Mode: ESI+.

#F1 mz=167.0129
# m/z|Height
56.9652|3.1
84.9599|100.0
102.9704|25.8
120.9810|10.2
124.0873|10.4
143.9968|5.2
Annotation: Likely inorganic or metal-containing ion. RT 10.9 min.

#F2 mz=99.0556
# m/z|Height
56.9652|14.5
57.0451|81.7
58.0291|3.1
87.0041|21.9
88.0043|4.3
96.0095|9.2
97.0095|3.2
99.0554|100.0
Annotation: C4H7N2O+; most likely C4H6N2O as [M+H]+. No structure assigned. This scan alone may not settle the call. RT 10.4 min.
Fragment ions: 57.0451: C2H5N2+; 99.0554: precursor
Candidates for C4H6N2O [M+H]+, with the chance of each: 3,5-dimethyl-1,2,4-oxadiazole, Cc1noc(C)n1 0.10; other 0.90

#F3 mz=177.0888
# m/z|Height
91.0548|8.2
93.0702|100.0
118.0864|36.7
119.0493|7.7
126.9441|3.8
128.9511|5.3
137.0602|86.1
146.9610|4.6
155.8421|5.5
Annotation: Unassigned. RT 10.4 min.

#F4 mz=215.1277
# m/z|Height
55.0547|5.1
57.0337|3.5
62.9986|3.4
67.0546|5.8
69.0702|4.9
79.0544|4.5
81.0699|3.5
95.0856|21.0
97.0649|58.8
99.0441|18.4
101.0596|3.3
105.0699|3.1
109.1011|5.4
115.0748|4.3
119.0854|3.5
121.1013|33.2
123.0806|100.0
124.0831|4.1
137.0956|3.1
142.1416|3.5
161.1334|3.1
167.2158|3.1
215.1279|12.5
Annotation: C11H19O4+; most likely C11H18O4 as [M+H]+. No structure assigned. RT 10.7 min.
Fragment ions: 55.0547: C4H7+; 67.0546: C5H7+; 69.0702: C5H9+; 79.0544: C6H7+; 95.0856: C7H11+; 97.0649: C6H9O+; 99.0441: C5H7O2+; 109.1011: C8H13+; 115.0748: C6H11O2+; 121.1013: C9H13+; 123.0806: C8H11O+; 215.1279: precursor

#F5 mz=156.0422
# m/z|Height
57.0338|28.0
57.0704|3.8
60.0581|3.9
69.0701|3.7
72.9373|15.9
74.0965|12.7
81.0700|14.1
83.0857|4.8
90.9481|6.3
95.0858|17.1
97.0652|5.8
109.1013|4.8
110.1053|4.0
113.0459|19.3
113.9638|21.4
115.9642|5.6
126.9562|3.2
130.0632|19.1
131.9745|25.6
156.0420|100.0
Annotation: Unknown. RT 10.7 min.

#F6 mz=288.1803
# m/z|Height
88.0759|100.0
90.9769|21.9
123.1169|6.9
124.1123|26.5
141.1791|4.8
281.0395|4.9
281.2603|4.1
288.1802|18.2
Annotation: Ion formula probably C14H26NO5+. Another ion of the same compound would help confirm this. RT 10.5 min.
Fragment ions: 123.1169: C9H15+; 288.1802: precursor

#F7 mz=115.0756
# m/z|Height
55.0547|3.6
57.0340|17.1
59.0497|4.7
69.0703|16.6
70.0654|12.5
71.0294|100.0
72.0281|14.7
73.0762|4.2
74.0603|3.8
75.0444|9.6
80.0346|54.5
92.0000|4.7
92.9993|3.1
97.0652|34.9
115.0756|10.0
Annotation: Losses from the precursor: H2O to 97.0652, CH2O2 to 69.0703. RT 10.7 min.

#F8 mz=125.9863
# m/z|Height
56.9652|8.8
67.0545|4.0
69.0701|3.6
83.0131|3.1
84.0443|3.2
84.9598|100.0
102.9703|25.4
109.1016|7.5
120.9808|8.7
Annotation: Reads as calcium adduct ion (CaC3H4NO2+). RT 10.9 min.

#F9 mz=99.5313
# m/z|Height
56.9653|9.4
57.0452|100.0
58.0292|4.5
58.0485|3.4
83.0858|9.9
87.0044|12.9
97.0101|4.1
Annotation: No confident match or formula. RT 10.8 min.

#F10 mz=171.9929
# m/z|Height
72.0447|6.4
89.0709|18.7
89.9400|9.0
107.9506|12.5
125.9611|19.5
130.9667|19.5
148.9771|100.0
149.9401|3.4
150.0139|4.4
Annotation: Likely inorganic or metal-containing ion. RT 10.7 min.

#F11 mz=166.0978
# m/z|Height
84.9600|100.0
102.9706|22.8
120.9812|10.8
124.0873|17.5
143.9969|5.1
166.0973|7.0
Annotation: Ion formula probably C8H12N3O+. The call may need more than this one scan. Much of the strong signal is not assigned to this ion. RT 10.6 min.

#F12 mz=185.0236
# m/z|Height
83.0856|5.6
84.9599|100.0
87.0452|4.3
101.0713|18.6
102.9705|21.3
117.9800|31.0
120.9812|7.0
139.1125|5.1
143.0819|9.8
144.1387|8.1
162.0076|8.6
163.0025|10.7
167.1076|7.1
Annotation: No confident match or formula. RT 10.5 min.

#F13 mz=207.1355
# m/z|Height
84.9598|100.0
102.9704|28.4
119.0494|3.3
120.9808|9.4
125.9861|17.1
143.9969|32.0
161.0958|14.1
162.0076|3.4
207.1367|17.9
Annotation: Ion formula C11H20NaO2+; adduct and structure open. Another ion of the same compound would help confirm this. Much of the strong signal is not assigned to this ion. RT 10.9 min.

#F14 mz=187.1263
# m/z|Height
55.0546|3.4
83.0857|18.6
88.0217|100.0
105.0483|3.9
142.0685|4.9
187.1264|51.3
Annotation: [M+H]+ of C9H18N2S, probably 3-cyclohexyl-1,1-dimethylthiourea, CN(C)C(=S)NC1CCCCC1. RT 10.9 min.
Fragment ions: 83.0857: C6H11+; 88.0217: C3H6NS+; 142.0685: C7H12NS+; 187.1264: precursor
Candidates for C9H18N2S [M+H]+, with the chance of each: 3-cyclohexyl-1,1-dimethylthiourea, CN(C)C(=S)NC1CCCCC1 0.75; other 0.25

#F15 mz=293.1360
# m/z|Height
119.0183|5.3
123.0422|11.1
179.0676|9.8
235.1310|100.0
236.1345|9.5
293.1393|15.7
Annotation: Ion formula probably C14H22NaO5+. RT 10.5 min.
Fragment ions: 123.0422: C5H8NaO2+; 179.0676: C8H12NaO3+; 235.1310: C12H20NaO3+; 293.1393: precursor

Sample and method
Method: positive mode, data-dependent MS2, Q Exactive
Run type: pooled QC
Dataset: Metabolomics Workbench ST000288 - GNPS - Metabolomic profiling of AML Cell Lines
Keywords: Metabolomics Workbench, ST000288, In vitro study
